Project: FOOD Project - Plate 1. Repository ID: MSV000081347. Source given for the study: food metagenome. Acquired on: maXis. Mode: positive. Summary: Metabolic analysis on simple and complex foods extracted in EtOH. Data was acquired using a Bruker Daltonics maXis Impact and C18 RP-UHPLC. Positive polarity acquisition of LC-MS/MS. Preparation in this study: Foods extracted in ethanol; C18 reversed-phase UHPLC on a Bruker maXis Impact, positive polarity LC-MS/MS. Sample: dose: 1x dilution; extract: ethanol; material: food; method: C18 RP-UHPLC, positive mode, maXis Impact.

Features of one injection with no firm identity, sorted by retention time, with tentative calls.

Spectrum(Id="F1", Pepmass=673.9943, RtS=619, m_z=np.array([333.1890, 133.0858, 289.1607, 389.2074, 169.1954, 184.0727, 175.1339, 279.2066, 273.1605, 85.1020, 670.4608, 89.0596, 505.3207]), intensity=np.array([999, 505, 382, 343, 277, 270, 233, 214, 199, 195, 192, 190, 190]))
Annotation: Fragments with one fitting formula: 169.1954 C12H25+, 89.0596 C4H9O2+, 85.1020 C6H13+.

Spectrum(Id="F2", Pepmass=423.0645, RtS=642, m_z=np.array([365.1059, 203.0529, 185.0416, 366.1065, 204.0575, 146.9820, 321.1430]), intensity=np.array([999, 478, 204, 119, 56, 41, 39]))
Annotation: Formula candidates: C14H21ClNaO11+ (83% of fragment height).

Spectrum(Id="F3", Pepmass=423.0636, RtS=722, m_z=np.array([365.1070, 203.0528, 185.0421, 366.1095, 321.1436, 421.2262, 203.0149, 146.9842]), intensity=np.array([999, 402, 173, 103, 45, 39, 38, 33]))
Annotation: Formula candidates: C14H21ClNaO11+ (77% of fragment height).

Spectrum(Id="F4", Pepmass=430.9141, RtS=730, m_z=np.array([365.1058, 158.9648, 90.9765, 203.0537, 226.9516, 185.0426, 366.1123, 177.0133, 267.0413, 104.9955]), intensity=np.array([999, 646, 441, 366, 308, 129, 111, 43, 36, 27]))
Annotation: Probably not a sample metabolite as such: salt cluster ion, C6O6F9Na4+. Confidence 0.81.
